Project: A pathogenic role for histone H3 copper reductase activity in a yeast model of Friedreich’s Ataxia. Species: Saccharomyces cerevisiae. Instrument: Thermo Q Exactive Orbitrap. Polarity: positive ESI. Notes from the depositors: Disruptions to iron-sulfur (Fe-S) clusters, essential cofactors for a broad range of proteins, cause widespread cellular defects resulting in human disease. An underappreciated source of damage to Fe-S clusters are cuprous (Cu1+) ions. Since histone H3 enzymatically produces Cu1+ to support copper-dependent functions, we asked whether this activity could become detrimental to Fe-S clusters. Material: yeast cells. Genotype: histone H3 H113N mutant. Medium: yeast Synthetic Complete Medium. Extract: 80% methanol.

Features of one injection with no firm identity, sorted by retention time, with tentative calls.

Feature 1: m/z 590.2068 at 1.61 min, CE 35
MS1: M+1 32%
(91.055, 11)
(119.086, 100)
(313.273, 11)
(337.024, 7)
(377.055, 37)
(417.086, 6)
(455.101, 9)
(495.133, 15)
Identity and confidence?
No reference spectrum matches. Ranked ion formulas (unconfirmed): C29H38NO8P2+ 0.38. Low-mass fragments fit 119.086 C9H11+, 91.055 C7H7+.

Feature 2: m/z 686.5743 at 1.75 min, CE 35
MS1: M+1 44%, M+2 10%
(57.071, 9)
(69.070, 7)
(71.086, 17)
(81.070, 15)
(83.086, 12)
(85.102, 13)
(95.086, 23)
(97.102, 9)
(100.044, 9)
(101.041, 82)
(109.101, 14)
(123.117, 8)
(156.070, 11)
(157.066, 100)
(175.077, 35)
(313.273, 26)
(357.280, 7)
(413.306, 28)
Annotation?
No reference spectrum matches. No formula scored well. Low-mass fragments fit 123.117 C9H15+, 109.101 C8H13+, 97.102 C7H13+, 95.086 C7H11+, 85.102 C6H13+, 83.086 C6H11+, 81.070 C6H9+, 71.086 C5H11+, 69.070 C5H9+, 57.071 C4H9+.

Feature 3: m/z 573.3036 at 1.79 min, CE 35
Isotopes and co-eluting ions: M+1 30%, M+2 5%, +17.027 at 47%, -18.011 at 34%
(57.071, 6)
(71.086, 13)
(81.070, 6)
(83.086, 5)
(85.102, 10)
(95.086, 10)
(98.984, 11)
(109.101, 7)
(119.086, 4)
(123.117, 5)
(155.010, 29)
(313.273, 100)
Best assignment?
Probably LPI 16:0, C25H49O12P, as [M+H]+.
Annotated peaks: 313.273: C19H37O3+; 155.010: C3H8O5P+; 123.117: C9H15+; 119.086: C9H11+; 109.101: C8H13+; 98.984: H4O4P+; 95.086: C7H11+; 85.102: C6H13+; 83.086: C6H11+; 81.070: C6H9+; 71.086: C5H11+; 57.071: C4H9+

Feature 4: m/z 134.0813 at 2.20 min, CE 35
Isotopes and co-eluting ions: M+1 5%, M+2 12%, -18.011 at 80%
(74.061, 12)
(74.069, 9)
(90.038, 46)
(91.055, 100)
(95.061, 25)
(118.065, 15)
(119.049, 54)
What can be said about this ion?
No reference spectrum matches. No formula scored well. Neutral losses: C2H4O2 to 74.061. Low-mass fragments fit 74.061 C3H8NO+.

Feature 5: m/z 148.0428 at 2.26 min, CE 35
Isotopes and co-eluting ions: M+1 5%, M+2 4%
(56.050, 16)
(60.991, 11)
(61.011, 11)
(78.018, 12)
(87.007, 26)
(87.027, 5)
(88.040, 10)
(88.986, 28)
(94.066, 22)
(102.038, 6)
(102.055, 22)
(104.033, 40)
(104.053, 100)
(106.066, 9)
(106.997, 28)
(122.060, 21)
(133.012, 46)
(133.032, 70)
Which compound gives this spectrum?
Ion formula probably C5H10NO2S+. This spectrum alone may not be enough to confirm it. Some main peaks are unassigned, so the spectrum may be mixed.

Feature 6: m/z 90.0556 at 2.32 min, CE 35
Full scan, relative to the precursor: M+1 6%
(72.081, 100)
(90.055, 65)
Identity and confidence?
The ion is C3H8NO2+.

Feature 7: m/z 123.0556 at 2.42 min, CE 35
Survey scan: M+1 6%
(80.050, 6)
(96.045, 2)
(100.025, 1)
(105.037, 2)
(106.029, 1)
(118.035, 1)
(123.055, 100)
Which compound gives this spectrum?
Tentatively Nicotinamide, NC(=O)c1cccnc1 or a related isomer (C6H6N2O, [M+H]+).
Annotated peaks: 123.055: C6H7N2O+ (precursor); 106.029: C6H4NO+ loss of NH3; 96.045: C5H6NO+ loss of HCN; 80.050: C5H6N+ loss of HNCO
Possible structures for C6H6N2O [M+H]+ (probability): Nicotinamide, NC(=O)c1cccnc1: 0.44; Isonicotinamide, NC(=O)c1ccncc1: 0.04; none of these: 0.52

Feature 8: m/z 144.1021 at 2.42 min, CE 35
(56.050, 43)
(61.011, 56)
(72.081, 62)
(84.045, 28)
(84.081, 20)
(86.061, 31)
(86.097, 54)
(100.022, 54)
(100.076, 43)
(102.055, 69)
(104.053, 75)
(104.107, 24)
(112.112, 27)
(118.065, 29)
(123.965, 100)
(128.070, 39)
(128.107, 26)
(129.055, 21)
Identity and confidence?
Ion formula probably C7H14NO2+. The spectrum may be mixed.

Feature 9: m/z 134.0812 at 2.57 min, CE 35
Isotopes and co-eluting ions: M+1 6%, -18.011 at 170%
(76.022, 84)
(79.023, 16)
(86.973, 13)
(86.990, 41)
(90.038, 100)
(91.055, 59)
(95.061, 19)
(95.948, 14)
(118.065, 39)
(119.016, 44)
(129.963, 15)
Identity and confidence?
Ion formula probably C5H12NO3+. Some main peaks are unassigned, so the spectrum may be mixed.

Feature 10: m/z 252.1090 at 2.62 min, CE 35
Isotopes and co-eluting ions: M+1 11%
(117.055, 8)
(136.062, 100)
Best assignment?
[M+H]+ of C10H13N5O3; best candidate, uncertain: Deoxyadenosine, Nc1ncnc2c1ncn2C1CC(O)C(CO)O1.
Annotated peaks: 136.062: C5H6N5+; 117.055: C5H9O3+
Possible structures for C10H13N5O3 [M+H]+ (probability): Deoxyadenosine, Nc1ncnc2c1ncn2C1CC(O)C(CO)O1: 0.56; 5'-deoxyadenosine, CC1OC(n2cnc3c(N)ncnc32)C(O)C1O: 0.05; none of these: 0.39

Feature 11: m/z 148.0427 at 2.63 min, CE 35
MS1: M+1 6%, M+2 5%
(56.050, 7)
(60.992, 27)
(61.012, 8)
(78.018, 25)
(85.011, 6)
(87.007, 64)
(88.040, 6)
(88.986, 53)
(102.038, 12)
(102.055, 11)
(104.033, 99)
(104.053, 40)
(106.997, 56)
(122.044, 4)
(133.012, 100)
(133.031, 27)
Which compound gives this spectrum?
Ion formula probably C5H10NO2S+. May be an in-source fragment. Some main peaks are unassigned, so the spectrum may be mixed.

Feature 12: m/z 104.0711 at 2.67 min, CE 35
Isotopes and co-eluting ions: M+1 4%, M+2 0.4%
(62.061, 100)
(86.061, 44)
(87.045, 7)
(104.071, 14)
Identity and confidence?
[M+H]+ of C4H9NO2, probably N-(2-Hydroxyethyl)acetamide, CC(=O)NCCO.
Annotated peaks: 104.071: C4H10NO2+ (precursor); 87.045: C4H7O2+ loss of NH3; 86.061: C4H8NO+ loss of H2O; 62.061: C2H8NO+ loss of C2H2O
Possible structures for C4H9NO2 [M+H]+ (probability): N-(2-Hydroxyethyl)acetamide, CC(=O)NCCO: 0.71; none of these: 0.29

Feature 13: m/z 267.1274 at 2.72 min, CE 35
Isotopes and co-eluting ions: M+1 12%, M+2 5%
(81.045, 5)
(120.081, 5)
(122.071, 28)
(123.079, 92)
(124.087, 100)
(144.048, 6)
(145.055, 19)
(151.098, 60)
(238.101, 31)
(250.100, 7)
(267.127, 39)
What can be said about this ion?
Ion formula probably C12H19N4OS+.
Annotated peaks: 267.127: C12H19N4OS+ (precursor); 250.100: C12H16N3OS+ loss of NH3; 238.101: C11H16N3OS+ loss of CH3N; 151.098: C7H11N4+; 144.048: C6H10NOS+; 124.087: C6H10N3+; 123.079: C6H9N3+•; 122.071: C6H8N3+; 120.081: C8H10N+; 81.045: C4H5N2+

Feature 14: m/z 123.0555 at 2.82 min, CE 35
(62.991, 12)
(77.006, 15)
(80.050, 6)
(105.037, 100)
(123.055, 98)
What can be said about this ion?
The ion is C6H7N2O+. This ion alone may not settle the call. Some main peaks are unassigned, so the spectrum may be mixed. The spectrum may be mixed.

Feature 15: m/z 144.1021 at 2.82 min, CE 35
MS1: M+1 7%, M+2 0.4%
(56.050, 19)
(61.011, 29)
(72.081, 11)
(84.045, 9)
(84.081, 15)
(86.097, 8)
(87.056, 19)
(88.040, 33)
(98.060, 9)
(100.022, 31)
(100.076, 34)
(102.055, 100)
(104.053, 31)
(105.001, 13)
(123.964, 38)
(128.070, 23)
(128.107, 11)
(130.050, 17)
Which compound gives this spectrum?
Ion formula probably C7H14NO2+.
Annotated peaks: 128.070: C6H10NO2+ loss of CH4; 102.055: C4H8NO2+ loss of C3H6; 100.076: C5H10NO+ loss of C2H4O; 98.060: C5H8NO+ loss of C2H6O; 88.040: C3H6NO2+ loss of C4H8; 86.097: C5H12N+ loss of C2H2O2; 84.081: C5H10N+ loss of C2H4O2; 84.045: C4H6NO+ loss of C3H8O; 72.081: C4H10N+ loss of C3H4O2; 56.050: C3H6N+ loss of C4H8O2

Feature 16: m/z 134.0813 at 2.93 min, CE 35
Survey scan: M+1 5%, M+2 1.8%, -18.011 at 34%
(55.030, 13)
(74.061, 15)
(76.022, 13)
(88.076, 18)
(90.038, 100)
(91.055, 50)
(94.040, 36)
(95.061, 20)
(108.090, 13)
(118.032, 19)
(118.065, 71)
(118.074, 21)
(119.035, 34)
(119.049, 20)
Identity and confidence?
The ion is C5H12NO3+. Some main peaks are unassigned, so the spectrum may be mixed.

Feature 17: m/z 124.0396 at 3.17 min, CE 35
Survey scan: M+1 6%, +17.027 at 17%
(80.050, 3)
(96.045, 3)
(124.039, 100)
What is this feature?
[M+H]+ of C6H5NO2, probably nicotinic acid, O=C(O)c1cccnc1.
Annotated peaks: 124.039: C6H6NO2+ (precursor); 96.045: C5H6NO+ loss of CO; 80.050: C5H6N+ loss of CO2
Possible structures for C6H5NO2 [M+H]+ (probability): nicotinic acid, O=C(O)c1cccnc1: 0.76; Isonicotinic acid, O=C(O)c1ccncc1: 0.10; none of these: 0.14

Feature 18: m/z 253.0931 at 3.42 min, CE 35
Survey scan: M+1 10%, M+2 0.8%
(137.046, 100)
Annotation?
C10H13N4O4+; most likely C10H12N4O4 as [M+H]+. No structure assigned.
Annotated peaks: 137.046: C5H5N4O+
Possible structures for C10H12N4O4 [M+H]+ (probability): Deoxyinosine, O=c1[nH]cnc2c1ncn2C1CC(O)C(CO)O1: 0.38; none of these: 0.62

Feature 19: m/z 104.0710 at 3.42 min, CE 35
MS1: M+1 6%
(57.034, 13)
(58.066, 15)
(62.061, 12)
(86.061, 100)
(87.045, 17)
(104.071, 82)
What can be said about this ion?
Tentatively 3-aminoisobutanoic acid, CC(CN)C(=O)O or a related isomer (C4H9NO2, [M+H]+).
Annotated peaks: 104.071: C4H10NO2+ (precursor); 87.045: C4H7O2+ loss of NH3; 86.061: C4H8NO+ loss of H2O; 62.061: C2H8NO+ loss of C2H2O; 58.066: C3H8N+ loss of CH2O2; 57.034: C3H5O+ loss of CH5NO
Possible structures for C4H9NO2 [M+H]+ (probability): 3-aminoisobutanoic acid, CC(CN)C(=O)O: 0.39; none of these: 0.61

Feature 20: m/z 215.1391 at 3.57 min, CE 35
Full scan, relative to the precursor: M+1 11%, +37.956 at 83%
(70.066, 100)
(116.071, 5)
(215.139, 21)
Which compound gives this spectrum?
[M+H]+ of C10H18N2O3; probably H-Pro-Val-OH, CC(C)C(NC(=O)C1CCCN1)C(=O)O or a near isomer. Class: Carboxylic acids and derivatives.
Annotated peaks: 215.139: C10H19N2O3+ (precursor); 116.071: C5H10NO2+ loss of C5H9NO; 70.066: C4H8N+
Possible structures for C10H18N2O3 [M+H]+ (probability): H-Pro-Val-OH, CC(C)C(NC(=O)C1CCCN1)C(=O)O: 0.78; none of these: 0.22

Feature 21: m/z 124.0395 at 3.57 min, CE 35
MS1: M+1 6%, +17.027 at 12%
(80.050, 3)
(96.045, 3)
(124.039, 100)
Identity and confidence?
[M+H]+ of C6H5NO2, probably nicotinic acid, O=C(O)c1cccnc1. Class: Pyridines and derivatives.
Annotated peaks: 124.039: C6H6NO2+ (precursor); 96.045: C5H6NO+ loss of CO; 80.050: C5H6N+ loss of CO2
Possible structures for C6H5NO2 [M+H]+ (probability): nicotinic acid, O=C(O)c1cccnc1: 0.76; Isonicotinic acid, O=C(O)c1ccncc1: 0.10; none of these: 0.14

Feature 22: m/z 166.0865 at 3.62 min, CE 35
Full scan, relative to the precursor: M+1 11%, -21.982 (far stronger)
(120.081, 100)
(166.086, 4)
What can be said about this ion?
[M+H]+ of C9H11NO2; probably Phenylalanine, NC(Cc1ccccc1)C(=O)O or a near isomer. Class: Carboxylic acids and derivatives.
Annotated peaks: 166.086: C9H12NO2+ (precursor); 120.081: C8H10N+ loss of CH2O2
Possible structures for C9H11NO2 [M+H]+ (probability): Phenylalanine, NC(Cc1ccccc1)C(=O)O: 0.47; none of these: 0.53

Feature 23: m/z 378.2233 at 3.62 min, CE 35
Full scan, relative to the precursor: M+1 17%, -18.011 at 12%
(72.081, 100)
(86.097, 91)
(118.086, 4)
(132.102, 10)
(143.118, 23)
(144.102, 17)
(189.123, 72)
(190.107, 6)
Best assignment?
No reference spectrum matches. Ranked ion formulas (unconfirmed): C16H32N3O7+ 0.87. Top candidate: [M+H]+ of C16H31N3O7. Assuming C16H32N3O7+: assigned ions: 190.107 C8H16NO4+, 189.123 C8H17N2O3+, 144.102 C7H14NO2+, 143.118 C7H15N2O+, 132.102 C6H14NO2+, 118.086 C5H12NO2+, 86.097 C5H12N+, 72.081 C4H10N+.

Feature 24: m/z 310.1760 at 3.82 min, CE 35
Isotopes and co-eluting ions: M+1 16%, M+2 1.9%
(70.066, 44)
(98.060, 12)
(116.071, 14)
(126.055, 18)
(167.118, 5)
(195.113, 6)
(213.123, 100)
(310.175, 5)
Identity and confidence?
Tentatively Pro-Pro-Pro, O=C(O)C1CCCN1C(=O)C1CCCN1C(=O)C1CCCN1 or a related isomer (C15H23N3O4, [M+H]+).
Annotated peaks: 310.175: C15H24N3O4+ (precursor); 213.123: C10H17N2O3+ loss of C5H7NO; 195.113: C10H15N2O2+; 167.118: C9H15N2O+; 126.055: C6H8NO2+; 116.071: C5H10NO2+; 98.060: C5H8NO+; 70.066: C4H8N+
Possible structures for C15H23N3O4 [M+H]+ (probability): Pro-Pro-Pro, O=C(O)C1CCCN1C(=O)C1CCCN1C(=O)C1CCCN1: 0.46; none of these: 0.54

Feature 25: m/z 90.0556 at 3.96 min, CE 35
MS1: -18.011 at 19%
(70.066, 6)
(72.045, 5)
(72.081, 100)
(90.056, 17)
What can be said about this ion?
The ion is C3H8NO2+. Some main peaks are unassigned, so the spectrum may be mixed.
